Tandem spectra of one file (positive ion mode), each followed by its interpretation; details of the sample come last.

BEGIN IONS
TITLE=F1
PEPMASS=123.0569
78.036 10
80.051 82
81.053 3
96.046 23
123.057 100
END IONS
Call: Neutral losses: HCN to 96.046, HNCO to 80.051, CH3NO to 78.036. Observed at 91 s.

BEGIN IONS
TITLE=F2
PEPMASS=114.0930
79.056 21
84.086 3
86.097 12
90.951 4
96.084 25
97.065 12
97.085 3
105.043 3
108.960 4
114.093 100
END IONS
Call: Neutral losses: CO to 86.097, H2O + NH3 to 79.056. By mass alone: 86.097 C5H12N+. Often a marker: 86.097 (leucine or isoleucine immonium); isomers are possible. Observed at 96 s.

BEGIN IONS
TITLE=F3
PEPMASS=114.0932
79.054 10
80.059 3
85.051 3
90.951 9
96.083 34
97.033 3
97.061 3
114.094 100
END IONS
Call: Neutral losses: H2O to 96.083. Observed at 97 s.

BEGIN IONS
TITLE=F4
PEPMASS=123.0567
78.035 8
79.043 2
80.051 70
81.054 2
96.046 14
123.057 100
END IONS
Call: Ion formula probably C4H12O2P+. Possibly formed in the source. Observed at 104 s.

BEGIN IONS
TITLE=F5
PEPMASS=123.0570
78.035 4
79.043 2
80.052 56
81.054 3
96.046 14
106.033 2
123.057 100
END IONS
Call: Ion formula probably C4H12O2P+. Possibly formed in the source. Observed at 106 s.

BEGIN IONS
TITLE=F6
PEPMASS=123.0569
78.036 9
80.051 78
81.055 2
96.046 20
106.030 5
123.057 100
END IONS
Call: Neutral losses: HCN to 96.046, HNCO to 80.051, CH3NO to 78.036. Observed at 113 s.

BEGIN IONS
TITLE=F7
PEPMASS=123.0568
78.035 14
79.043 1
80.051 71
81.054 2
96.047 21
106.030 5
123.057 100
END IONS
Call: Neutral losses: HCN to 96.047, HNCO to 80.051, CH3NO to 78.035. Observed at 114 s.

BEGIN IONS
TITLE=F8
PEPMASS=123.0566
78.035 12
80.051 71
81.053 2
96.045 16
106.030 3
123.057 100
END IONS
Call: Ion formula probably C6H7N2O+. This scan alone may not settle the call. Observed at 115 s.

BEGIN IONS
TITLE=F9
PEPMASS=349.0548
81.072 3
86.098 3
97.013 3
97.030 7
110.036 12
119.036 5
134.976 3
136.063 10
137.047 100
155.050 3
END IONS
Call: Likely Inosine-5'-monophosphate, O=c1nc[nH]c2c1ncn2C1OC(COP(=O)(O)O)C(O)C1O (C10H13N4O8P, [M+H]+). Likely class: Purine nucleotides. Observed at 117 s.
Ranked candidates for C10H13N4O8P [M+H]+: 82% Inosine-5'-monophosphate, O=c1nc[nH]c2c1ncn2C1OC(COP(=O)(O)O)C(O)C1O; 18% none of these

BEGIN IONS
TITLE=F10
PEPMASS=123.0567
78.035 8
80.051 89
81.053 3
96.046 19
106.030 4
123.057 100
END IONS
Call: Neutral losses: HCN to 96.046, HNCO to 80.051. By mass alone: 78.035 C5H4N+. Observed at 117 s.

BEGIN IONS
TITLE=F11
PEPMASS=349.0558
97.032 9
110.036 18
119.037 16
136.064 5
137.047 100
159.966 4
170.017 5
189.009 4
198.902 4
259.048 4 C9H12N2O5P+ (loss of CH2N2O3)
END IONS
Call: C10H14N4O8P+; most likely C10H13N4O8P as [M+H]+. No structure assigned. This scan alone may not settle the call. Observed at 118 s.
Ranked candidates for C10H13N4O8P [M+H]+: 32% Inosine-5'-monophosphate, O=c1nc[nH]c2c1ncn2C1OC(COP(=O)(O)O)C(O)C1O; 8% inosine 3'-monophosphate, O=P(O)(O)OC1C(CO)OC(n2cnc3c(O)ncnc32)C1O; 6% Inosine 2'-phosphate, O=c1nc[nH]c2c1ncn2C1OC(CO)C(O)C1OP(=O)(O)O; 54% none of these

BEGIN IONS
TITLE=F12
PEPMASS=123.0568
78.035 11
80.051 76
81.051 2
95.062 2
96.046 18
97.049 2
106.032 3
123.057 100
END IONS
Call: Neutral losses: HCN to 96.046, HNCO to 80.051, CH3NO to 78.035. By mass alone: 78.035 C5H4N+. Observed at 119 s.

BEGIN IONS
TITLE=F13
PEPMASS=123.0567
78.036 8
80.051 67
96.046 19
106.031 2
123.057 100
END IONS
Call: Neutral losses: HCN to 96.046, HNCO to 80.051, CH3NO to 78.036. Observed at 122 s.

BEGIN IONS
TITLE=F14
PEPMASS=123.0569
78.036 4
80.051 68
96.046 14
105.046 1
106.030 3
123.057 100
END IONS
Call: Neutral losses: HCN to 96.046, HNCO to 80.051. Observed at 123 s.

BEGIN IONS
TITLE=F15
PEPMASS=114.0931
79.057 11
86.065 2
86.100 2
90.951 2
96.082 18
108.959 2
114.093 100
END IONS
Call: Neutral losses: H2O to 96.082, H2O + NH3 to 79.057. Observed at 129 s.

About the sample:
Sample origin: Mus musculus
Acquired on: maXis
Health: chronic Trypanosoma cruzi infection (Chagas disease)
Material: heart tissue
Title: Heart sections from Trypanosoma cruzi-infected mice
